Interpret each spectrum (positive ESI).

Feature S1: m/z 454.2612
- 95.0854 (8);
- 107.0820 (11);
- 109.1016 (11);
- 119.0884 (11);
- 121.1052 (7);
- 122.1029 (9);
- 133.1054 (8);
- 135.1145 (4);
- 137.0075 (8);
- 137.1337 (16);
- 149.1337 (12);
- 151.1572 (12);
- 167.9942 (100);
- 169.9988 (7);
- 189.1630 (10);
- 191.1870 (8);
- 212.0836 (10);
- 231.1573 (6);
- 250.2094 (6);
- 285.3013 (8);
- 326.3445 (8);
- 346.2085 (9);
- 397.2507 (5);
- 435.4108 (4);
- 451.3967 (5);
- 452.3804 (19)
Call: By mass alone: 149.1337 C11H17+, 137.1337 C10H17+, 109.1016 C8H13+, 95.0854 C7H11+. No confident formula. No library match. tR 576 s.

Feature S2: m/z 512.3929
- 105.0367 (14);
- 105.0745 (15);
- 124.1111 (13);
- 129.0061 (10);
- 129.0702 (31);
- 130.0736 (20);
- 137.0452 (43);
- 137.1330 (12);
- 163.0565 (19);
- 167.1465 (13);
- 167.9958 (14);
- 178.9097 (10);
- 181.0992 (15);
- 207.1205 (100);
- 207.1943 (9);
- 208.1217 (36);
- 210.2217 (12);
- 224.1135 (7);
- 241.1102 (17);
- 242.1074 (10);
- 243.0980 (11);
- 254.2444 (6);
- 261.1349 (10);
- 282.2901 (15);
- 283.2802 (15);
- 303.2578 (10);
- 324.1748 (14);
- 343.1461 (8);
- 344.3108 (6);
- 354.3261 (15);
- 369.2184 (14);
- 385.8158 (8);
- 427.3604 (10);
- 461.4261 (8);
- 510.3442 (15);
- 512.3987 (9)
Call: By mass alone: 137.1330 C10H17+, 129.0702 C10H9+. No confident formula. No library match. tR 576 s.

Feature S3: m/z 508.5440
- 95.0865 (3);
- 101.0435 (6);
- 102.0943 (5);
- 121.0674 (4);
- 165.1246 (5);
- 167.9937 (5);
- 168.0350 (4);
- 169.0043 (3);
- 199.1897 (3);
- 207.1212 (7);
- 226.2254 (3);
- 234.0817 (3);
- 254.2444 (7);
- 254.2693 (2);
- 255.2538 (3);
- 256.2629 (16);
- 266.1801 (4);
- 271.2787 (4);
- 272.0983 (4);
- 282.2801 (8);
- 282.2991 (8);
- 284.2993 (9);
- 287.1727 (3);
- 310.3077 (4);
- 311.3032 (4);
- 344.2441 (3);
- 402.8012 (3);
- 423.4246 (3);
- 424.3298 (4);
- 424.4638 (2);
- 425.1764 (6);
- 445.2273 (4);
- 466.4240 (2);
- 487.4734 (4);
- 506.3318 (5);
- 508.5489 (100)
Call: Ion formula probably C34H70NO+. tR 585 s.

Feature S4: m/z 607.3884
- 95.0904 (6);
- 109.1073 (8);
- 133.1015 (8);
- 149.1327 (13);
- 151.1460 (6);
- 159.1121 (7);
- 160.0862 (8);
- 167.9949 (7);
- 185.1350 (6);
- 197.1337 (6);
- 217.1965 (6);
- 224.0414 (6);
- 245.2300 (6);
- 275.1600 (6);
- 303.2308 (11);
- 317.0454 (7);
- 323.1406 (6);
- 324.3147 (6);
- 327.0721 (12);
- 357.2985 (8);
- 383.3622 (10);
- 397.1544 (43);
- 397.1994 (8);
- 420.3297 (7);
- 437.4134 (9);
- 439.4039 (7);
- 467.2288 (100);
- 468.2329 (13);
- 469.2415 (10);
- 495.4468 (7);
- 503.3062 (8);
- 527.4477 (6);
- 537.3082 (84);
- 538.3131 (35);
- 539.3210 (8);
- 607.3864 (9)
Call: By mass alone: 149.1327 C11H17+, 133.1015 C10H13+. No confident formula. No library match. tR 588 s.

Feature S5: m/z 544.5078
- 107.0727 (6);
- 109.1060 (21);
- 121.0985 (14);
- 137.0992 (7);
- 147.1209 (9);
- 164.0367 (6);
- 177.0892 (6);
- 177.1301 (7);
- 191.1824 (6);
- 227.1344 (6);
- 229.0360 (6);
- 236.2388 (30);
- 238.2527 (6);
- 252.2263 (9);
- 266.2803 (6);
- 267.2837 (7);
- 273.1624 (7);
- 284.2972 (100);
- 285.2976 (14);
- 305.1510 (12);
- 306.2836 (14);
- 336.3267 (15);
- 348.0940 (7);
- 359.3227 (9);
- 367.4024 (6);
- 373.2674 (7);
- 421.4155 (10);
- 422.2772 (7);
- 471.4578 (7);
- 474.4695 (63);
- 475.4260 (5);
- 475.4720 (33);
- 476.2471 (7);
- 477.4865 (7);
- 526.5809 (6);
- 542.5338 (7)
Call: Ion formula probably C36H66NO2+. tR 594 s.
Peak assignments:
  474.4695 C32H60NO+
  471.4578 C33H59O+
  336.3267 C22H42NO+
  284.2972 C18H38NO+
  238.2527 C16H32N+
  236.2388 C16H30N+

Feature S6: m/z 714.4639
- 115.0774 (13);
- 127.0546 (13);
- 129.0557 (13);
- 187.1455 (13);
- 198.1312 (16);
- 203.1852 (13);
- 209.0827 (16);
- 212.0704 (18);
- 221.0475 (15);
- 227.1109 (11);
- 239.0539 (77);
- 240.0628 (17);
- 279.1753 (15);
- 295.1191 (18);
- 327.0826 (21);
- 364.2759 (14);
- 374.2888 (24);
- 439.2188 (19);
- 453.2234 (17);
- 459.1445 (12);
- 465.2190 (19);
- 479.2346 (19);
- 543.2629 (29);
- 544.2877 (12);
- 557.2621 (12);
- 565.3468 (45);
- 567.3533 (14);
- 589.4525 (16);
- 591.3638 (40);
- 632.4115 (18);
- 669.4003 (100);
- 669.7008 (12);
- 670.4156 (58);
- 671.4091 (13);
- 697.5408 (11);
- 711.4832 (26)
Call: By mass alone: 127.0546 C10H7+. No confident formula. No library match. tR 597 s.

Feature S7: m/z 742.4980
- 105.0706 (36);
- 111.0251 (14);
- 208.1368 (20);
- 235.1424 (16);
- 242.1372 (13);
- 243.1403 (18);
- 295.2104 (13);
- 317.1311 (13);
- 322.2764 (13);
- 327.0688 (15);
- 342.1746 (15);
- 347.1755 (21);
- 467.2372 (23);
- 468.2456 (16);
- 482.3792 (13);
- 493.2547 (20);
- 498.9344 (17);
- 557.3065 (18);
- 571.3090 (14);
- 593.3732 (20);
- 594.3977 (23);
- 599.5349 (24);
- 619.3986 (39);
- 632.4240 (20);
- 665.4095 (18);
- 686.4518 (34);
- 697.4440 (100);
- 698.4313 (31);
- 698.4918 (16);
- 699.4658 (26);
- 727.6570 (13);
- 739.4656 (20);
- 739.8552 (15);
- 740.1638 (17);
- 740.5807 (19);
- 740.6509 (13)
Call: Precursor loses C2H7N to 697.4440. By mass alone: 105.0706 C8H9+. No confident formula. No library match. tR 624 s.

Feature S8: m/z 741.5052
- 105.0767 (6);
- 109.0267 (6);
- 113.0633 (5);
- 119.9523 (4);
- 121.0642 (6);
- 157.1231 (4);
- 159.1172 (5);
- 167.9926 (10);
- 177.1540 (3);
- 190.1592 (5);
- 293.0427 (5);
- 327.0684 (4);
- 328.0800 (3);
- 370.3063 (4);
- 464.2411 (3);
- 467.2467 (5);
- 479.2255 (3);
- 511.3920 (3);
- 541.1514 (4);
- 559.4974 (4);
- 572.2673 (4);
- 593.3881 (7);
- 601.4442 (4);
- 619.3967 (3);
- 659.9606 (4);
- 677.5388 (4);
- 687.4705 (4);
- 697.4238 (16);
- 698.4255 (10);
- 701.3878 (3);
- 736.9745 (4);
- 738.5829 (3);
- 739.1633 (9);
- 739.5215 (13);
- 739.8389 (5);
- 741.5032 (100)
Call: By mass alone: 159.1172 C12H15+, 157.1231 C9H17O2+. No confident formula. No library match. tR 628 s.

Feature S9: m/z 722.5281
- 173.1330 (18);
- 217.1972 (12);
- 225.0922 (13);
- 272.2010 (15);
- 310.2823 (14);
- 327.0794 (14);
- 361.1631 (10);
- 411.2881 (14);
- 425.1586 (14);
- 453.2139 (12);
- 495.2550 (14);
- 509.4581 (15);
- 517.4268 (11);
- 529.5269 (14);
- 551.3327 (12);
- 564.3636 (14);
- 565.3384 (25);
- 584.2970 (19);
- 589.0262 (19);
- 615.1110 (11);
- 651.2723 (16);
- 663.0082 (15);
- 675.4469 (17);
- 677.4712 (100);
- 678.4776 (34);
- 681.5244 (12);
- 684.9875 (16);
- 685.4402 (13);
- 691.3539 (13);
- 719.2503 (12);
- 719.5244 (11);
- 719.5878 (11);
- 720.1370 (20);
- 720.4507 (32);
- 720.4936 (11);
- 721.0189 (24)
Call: Precursor loses C2H7N to 677.4712. By mass alone: 173.1330 C13H17+. No confident formula. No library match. tR 669 s.

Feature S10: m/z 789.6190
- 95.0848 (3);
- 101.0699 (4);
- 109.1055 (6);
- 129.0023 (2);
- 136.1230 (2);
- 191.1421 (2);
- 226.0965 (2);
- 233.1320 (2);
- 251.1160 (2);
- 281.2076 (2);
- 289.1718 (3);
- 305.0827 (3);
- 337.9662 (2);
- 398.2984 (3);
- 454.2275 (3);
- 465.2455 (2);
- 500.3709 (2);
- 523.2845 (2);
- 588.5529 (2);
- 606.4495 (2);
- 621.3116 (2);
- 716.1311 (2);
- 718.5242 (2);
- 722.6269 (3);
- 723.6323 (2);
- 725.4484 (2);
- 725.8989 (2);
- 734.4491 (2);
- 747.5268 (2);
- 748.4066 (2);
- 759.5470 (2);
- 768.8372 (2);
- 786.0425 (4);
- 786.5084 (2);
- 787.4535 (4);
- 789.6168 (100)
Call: By mass alone: 101.0699 C4H9N2O+. No confident formula. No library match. tR 696 s.

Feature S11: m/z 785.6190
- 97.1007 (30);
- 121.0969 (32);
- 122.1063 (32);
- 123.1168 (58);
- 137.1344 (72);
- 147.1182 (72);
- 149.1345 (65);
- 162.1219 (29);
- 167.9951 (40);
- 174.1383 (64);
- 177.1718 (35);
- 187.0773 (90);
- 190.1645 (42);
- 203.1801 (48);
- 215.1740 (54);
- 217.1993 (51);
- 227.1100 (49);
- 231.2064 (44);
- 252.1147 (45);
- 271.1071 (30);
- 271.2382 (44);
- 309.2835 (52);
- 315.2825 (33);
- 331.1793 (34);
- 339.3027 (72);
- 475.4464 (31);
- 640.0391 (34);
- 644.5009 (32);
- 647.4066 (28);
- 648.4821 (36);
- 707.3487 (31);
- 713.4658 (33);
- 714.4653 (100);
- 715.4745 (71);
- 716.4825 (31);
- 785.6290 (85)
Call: By mass alone: 147.1182 C11H15+, 123.1168 C9H15+, 121.0969 C4H13N2O2+, 97.1007 C7H13+. No confident formula. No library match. tR 699 s.

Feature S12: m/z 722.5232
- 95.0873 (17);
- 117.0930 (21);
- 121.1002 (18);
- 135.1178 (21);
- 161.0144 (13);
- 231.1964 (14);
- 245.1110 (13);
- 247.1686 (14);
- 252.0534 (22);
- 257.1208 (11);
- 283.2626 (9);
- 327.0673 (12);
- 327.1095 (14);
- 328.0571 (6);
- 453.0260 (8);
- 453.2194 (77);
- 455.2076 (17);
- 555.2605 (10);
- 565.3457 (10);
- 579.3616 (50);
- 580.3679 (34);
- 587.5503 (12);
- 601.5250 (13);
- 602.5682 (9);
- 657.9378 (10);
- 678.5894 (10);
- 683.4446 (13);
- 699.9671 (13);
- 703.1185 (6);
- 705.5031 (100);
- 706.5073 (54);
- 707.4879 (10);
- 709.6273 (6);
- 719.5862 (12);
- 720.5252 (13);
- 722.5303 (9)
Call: By mass alone: 135.1178 C10H15+. Candidate ion formulas, none certain: C38H78NO7P2+ (76% of fragment height). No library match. tR 713 s.

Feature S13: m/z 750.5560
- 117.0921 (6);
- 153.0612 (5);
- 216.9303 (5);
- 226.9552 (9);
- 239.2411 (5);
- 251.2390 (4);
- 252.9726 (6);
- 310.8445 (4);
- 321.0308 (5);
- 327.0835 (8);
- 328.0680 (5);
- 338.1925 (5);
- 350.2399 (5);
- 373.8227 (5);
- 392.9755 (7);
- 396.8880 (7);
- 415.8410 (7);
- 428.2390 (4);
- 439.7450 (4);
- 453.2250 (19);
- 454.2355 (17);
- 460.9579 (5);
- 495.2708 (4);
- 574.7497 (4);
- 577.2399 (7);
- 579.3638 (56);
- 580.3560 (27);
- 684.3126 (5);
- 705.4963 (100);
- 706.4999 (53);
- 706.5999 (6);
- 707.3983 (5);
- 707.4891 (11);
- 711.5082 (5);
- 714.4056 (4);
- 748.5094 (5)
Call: Precursor loses C2H7N to 705.4963. By mass alone: 117.0921 C6H13O2+. No confident formula. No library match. tR 733 s.

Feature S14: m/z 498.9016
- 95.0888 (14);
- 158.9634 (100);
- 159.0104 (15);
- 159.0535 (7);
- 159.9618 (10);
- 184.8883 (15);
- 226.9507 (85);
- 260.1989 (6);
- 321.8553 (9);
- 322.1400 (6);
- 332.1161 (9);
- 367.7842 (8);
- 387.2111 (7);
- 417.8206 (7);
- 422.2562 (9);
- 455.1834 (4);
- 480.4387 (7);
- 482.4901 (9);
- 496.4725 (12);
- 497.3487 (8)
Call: Reads as inorganic or metal-containing ion. tR 735 s.

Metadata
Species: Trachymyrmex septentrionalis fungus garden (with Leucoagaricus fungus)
Instrument: maXis
Sample metadata: method: UPLC C18 reversed phase, maXis Q-TOF, ESI positive; latitude and longitude as deposited: 34.68 N, 78.60 W; extract: dichloromethane-methanol 2:1; setting: North Carolina (colony collection site); health: healthy; material: fungus garden
Dataset: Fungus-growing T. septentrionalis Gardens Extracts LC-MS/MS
Keywords: Trachymyrmex septentrionalis
Repository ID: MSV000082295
